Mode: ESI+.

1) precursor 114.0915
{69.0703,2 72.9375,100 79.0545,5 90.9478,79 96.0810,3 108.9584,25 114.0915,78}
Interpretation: Tentative composition C6H12NO+. Much of the strong signal is not assigned to this ion. Elutes at 54 s.

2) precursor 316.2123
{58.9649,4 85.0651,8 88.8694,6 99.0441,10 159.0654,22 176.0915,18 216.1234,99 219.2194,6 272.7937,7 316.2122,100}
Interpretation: Tentatively COC(=O)CCC(=O)OCCN1C(C)(C)CC(O)CC1(C)C (C16H29NO5, [M+H]+). Elutes at 68 s.
Peaks: 85.0651 = C5H9O+; 99.0441 = C5H7O2+; 159.0654 = C7H11O4+; 176.0915 = C7H14NO4+; 216.1234 = C10H18NO4+; 316.2122 = precursor
Ranked candidates for C16H29NO5 [M+H]+: COC(=O)CCC(=O)OCCN1C(C)(C)CC(O)CC1(C)C 63%; C=C(CC(=O)OC)OOCCN1C(C)(C)CC(O)CC1(C)C 6%; COC(=O)CCC(=O)OCCN1C(C)(C)CCC(O)C1(C)C 3%; none of these 28%

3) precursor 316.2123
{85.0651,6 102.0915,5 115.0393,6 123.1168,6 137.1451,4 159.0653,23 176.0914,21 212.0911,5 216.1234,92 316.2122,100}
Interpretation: Tentatively COC(=O)CCC(=O)OCCN1C(C)(C)CC(O)CC1(C)C (C16H29NO5, [M+H]+). Elutes at 91 s.
Peaks: 85.0651 = C5H9O+; 102.0915 = C5H12NO+; 115.0393 = C5H7O3+; 123.1168 = C9H15+; 159.0653 = C7H11O4+; 176.0914 = C7H14NO4+; 216.1234 = C10H18NO4+; 316.2122 = precursor
Ranked candidates for C16H29NO5 [M+H]+: COC(=O)CCC(=O)OCCN1C(C)(C)CC(O)CC1(C)C 65%; C=C(CC(=O)OC)OOCCN1C(C)(C)CC(O)CC1(C)C 6%; COC(=O)CCC(=O)OCCN1C(C)(C)CCC(O)C1(C)C 3%; none of these 26%

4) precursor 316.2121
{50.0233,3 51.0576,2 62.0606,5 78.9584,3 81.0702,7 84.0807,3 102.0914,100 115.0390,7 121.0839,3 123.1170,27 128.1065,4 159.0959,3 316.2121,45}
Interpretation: Likely formula C16H29NO5 ([M+H]+, ion C16H30NO5+). Likely class: Fatty Acyls. Elutes at 118 s.
Peaks: 62.0606 = C2H8NO+; 81.0702 = C6H9+; 102.0914 = C5H12NO+; 115.0390 = C5H7O3+; 123.1170 = C9H15+; 128.1065 = C7H14NO+; 316.2121 = precursor
Ranked candidates for C16H29NO5 [M+H]+: COC(=O)CCC(=O)OCCN1C(C)(C)CC(O)CC1(C)C 11%; CC1(C)CC(OC(=O)CCCC(=O)O)CC(C)(C)N1CCO (in silico) 3%; COC(=O)CCC(=O)OC1CC(C)(C)N(CCO)C(C)(C)C1 (in silico) 3%; none of these 83%

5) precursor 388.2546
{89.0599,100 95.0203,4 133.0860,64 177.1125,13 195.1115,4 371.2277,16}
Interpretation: [M+NH4]+ of C16H34O9, probably Octaethylene glycol, OCCOCCOCCOCCOCCOCCOCCOCCO. Likely class: Organooxygen compounds. Elutes at 147 s.
Peaks: 89.0599 = C4H9O2+ (*CCOCCO); 133.0860 = C6H13O3+ (*CCOCCOCCO); 177.1125 = C8H17O4+ (*CCOCCOCCOCCO); 371.2277 = C16H35O9+ (NH3 lost)
Ranked candidates for C16H34O9 [M+NH4]+: Octaethylene glycol, OCCOCCOCCOCCOCCOCCOCCOCCO 90%; none of these 10%

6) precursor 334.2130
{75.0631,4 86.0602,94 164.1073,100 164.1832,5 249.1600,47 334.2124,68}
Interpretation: Likely formula C18H27N3O3 ([M+H]+, ion C18H28N3O3+). Elutes at 148 s.
Peaks: 86.0602 = C4H8NO+; 164.1073 = C10H14NO+; 249.1600 = C14H21N2O2+ (C4H7NO lost); 334.2124 = precursor

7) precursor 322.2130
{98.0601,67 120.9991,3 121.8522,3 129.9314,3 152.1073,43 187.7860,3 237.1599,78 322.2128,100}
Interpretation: Likely formula C17H27N3O3 ([M+H]+, ion C17H28N3O3+). Elutes at 150 s.
Peaks: 98.0601 = C5H8NO+; 152.1073 = C9H14NO+; 237.1599 = C13H21N2O2+ (C4H7NO lost); 322.2128 = precursor

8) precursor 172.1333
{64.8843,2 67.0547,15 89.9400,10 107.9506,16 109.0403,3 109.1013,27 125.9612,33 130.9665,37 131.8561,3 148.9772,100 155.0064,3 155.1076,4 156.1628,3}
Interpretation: Likely formula C9H14O2 ([M+NH4]+, ion C9H18NO2+). Much of the strong signal is not assigned to this ion. Elutes at 158 s.

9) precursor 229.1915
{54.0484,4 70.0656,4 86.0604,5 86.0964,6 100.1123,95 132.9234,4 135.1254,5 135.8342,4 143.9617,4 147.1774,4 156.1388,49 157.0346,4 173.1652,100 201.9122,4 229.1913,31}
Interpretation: [M+H]+ of C12H24N2O2, probably N-[6-(propanoylamino)hexyl]propanamide, CCC(=O)NCCCCCCNC(=O)CC. Likely class: Carboxylic acids and derivatives. Elutes at 163 s.
Peaks: 86.0604 = C4H8NO+ (*CNC(=O)CC); 86.0964 = C5H12N+; 100.1123 = C6H14N+; 156.1388 = C9H18NO+ (*CCCCCCNC(=O)CC); 173.1652 = C9H21N2O+ (*NCCCCCCNC(=O)CC); 229.1913 = precursor
Ranked candidates for C12H24N2O2 [M+H]+: N-[6-(propanoylamino)hexyl]propanamide, CCC(=O)NCCCCCCNC(=O)CC 73%; none of these 27%

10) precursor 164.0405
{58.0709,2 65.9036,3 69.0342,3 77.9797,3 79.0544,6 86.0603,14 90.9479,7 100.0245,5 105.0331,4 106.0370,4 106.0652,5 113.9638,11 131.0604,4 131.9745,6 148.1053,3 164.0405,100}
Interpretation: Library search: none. No confident formula. Neutral losses: CH2O2 + H2O to 100.0245. By mass alone: 131.0604 C8H7N2+. Elutes at 176 s.

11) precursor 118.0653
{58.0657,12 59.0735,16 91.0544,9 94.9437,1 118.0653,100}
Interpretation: The ion is C8H8N+. Elutes at 179 s.

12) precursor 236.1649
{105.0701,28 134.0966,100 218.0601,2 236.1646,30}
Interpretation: Likely formula C14H21NO2 ([M+H]+, ion C14H22NO2+). Elutes at 184 s.
Peaks: 105.0701 = C8H9+; 134.0966 = C9H12N+; 236.1646 = precursor

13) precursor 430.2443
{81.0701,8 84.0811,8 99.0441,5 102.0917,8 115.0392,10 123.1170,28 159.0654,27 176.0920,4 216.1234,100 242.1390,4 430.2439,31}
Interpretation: [M+H]+ of C21H35NO8, probably COC(=O)CCC(=O)OCCN1C(C)(C)CC(OC(=O)CCC(=O)OC)CC1(C)C. Elutes at 189 s.
Peaks: 81.0701 = C6H9+; 84.0811 = C5H10N+ tetrahydropyridinium (piperidine type); 99.0441 = C5H7O2+; 102.0917 = C5H12NO+; 115.0392 = C5H7O3+ (*C(=O)CCC(=O)OC); 123.1170 = C9H15+; 159.0654 = C7H11O4+ (*CCOC(=O)CCC(=O)OC); 216.1234 = C10H18NO4+; 430.2439 = precursor
Ranked candidates for C21H35NO8 [M+H]+: COC(=O)CCC(=O)OCCN1C(C)(C)CC(OC(=O)CCC(=O)OC)CC1(C)C 78%; none of these 22%

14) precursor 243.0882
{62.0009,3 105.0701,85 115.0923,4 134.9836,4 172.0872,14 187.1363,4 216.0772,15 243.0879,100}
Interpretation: Tentatively lumichrome, Cc1cc2nc3[nH]c(=O)[nH]c(=O)c3nc2cc1C (C12H10N4O2, [M+H]+). Likely class: Pteridines and derivatives. Elutes at 197 s.
Peaks: 105.0701 = C8H9+; 172.0872 = C10H10N3+ (C2HNO2 lost); 216.0772 = C11H10N3O2+ (HCN lost); 243.0879 = precursor
Ranked candidates for C12H10N4O2 [M+H]+: lumichrome, Cc1cc2nc3[nH]c(=O)[nH]c(=O)c3nc2cc1C 57%; 8,9-dimethyl-1H-pyrimido[5,4-c]cinnoline-2,4-dione, Cc1cc2nnc3c(=O)[nH]c(=O)[nH]c3c2cc1C 9%; 6,9-dimethyl-1H-benzo[g]pteridine-2,4-dione, Cc1ccc(C)c2nc3c(=O)[nH]c(=O)[nH]c3nc12 5%; none of these 29%

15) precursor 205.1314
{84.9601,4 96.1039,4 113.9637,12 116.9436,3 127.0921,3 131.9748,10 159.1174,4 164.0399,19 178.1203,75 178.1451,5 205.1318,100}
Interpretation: Tentative composition C10H18N2NaO+. Elutes at 202 s.
Peaks: 178.1203 = C9H17NNaO+ (HCN lost); 205.1318 = precursor

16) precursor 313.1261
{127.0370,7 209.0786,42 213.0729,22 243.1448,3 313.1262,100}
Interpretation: Tentatively COC(=O)CC(C)OC(=O)CC(C)OC(=O)CC(C)O (C13H22O7, [M+Na]+). Elutes at 224 s.
Peaks: 127.0370 = C4H8NaO3+; 209.0786 = C9H14NaO4+; 213.0729 = C8H14NaO5+; 313.1262 = precursor
Ranked candidates for C13H22O7 [M+Na]+: COC(=O)CC(C)OC(=O)CC(C)OC(=O)CC(C)O 61%; none of these 39%

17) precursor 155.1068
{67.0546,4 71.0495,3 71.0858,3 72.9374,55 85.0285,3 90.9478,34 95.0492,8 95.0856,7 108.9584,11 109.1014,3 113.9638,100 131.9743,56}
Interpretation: Likely formula C9H14O2 ([M+H]+, ion C9H15O2+). Much of the strong signal is not assigned to this ion. Elutes at 238 s.

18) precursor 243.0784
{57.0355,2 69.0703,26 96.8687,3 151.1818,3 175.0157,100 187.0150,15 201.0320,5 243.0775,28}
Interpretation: Likely formula C11H15O4P ([M+H]+, ion C11H16O4P+). Elutes at 258 s.
Peaks: 69.0703 = C5H9+; 175.0157 = C6H8O4P+ (C5H8 lost); 187.0150 = C7H8O4P+ (C4H8 lost); 201.0320 = C8H10O4P+ (C3H6 lost); 243.0775 = precursor
Ranked candidates for C11H15O4P [M+H]+: CC1(C)COP(=O)(Oc2ccccc2)OC1 49%; CC1(C)CCOP(=O)(Oc2ccccc2)O1 8%; CC1CC(C)OP(=O)(Oc2ccccc2)O1 3%; none of these 40%

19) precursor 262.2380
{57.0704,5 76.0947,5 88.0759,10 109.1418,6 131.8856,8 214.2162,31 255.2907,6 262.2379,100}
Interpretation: Tentative composition C14H32NO3+. Elutes at 267 s.
Peaks: 57.0704 = C4H9+; 88.0759 = C4H10NO+; 214.2162 = C13H28NO+ (CH4O2 lost); 262.2379 = precursor

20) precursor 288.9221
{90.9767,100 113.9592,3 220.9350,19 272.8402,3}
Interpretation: Likely inorganic or metal-containing ion. Elutes at 268 s.

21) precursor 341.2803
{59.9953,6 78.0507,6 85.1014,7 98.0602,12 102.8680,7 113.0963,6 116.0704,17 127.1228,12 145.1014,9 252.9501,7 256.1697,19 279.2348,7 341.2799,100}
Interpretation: The ion is C19H37N2O3+. A better scan would help confirm this. Elutes at 281 s.
Peaks: 85.1014 = C6H13+; 98.0602 = C5H8NO+; 113.0963 = C7H13O+; 116.0704 = C5H10NO2+; 127.1228 = C7H15N2+; 145.1014 = C11H13+; 341.2799 = precursor

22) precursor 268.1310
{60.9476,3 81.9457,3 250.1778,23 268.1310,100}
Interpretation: The ion is C15H19NNaO2+. Another ion of the same compound would help confirm this. Elutes at 283 s.

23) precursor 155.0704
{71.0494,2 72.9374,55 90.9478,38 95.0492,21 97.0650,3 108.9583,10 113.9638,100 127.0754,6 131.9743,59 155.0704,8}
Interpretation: The ion is C8H11O3+. Much of the strong signal is not assigned to this ion. Elutes at 284 s.

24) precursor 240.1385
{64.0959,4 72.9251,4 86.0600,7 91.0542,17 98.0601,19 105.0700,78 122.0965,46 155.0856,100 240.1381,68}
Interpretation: Tentatively 2-phenyl-N-(2-phenylethyl)acetamide, O=C(Cc1ccccc1)NCCc1ccccc1 (C16H17NO, [M+H]+). Likely class: Benzene and substituted derivatives. A better scan would help confirm this. Elutes at 288 s.
Peaks: 86.0600 = C4H8NO+; 91.0542 = C7H7+; 98.0601 = C5H8NO+; 105.0700 = C8H9+; 122.0965 = C8H12N+; 155.0856 = C12H11+ (C4H7NO lost); 240.1381 = precursor
Ranked candidates for C16H17NO [M+H]+: 2-phenyl-N-(2-phenylethyl)acetamide, O=C(Cc1ccccc1)NCCc1ccccc1 67%; none of these 33%

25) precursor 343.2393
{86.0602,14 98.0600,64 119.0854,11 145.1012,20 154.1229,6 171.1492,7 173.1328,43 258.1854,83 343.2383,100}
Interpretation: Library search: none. No confident formula. By mass alone: 173.1328 C13H17+, 171.1492 C9H19N2O+, 154.1229 C9H16NO+, 145.1012 C11H13+, 119.0854 C9H11+, 98.0600 C5H8NO+, 86.0602 C4H8NO+. Elutes at 291 s.

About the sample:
Source given for the study: environmental samples
Mass spectrometer: Q Exactive
Study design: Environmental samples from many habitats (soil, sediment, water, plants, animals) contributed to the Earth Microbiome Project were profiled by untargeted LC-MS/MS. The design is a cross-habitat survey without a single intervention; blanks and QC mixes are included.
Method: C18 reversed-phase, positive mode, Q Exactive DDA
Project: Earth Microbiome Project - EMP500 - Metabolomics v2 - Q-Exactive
